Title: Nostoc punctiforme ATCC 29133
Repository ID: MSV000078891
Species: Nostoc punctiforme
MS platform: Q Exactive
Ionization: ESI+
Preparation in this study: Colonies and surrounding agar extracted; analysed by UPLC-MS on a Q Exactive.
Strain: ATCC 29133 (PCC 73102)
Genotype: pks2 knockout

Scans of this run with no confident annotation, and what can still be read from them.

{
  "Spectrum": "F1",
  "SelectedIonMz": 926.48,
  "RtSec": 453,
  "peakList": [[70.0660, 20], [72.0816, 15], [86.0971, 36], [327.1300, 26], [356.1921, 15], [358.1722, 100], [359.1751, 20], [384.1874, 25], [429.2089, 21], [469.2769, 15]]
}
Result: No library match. No confident formula. Low-mass fragments fit 86.0971 C5H12N+, 72.0816 C4H10N+, 70.0660 C4H8N+. Possible markers: 86.0971 (leucine or isoleucine immonium), 70.0660 (proline immonium).

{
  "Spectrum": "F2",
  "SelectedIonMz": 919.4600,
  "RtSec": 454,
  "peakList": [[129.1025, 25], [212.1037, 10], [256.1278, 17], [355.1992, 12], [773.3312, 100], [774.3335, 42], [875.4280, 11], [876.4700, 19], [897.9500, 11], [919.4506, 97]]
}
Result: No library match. No confident formula.

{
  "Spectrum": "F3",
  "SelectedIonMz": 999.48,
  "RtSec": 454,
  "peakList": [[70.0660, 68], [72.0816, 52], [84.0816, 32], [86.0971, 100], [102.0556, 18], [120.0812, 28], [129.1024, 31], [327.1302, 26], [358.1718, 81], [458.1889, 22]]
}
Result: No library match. No confident formula. Low-mass fragments fit 102.0556 C4H8NO2+, 86.0971 C5H12N+, 84.0816 C5H10N+, 72.0816 C4H10N+, 70.0660 C4H8N+. Possible markers: 86.0971 (leucine or isoleucine immonium), 84.0816 (lysine or pipecolate immonium), 70.0660 (proline immonium).
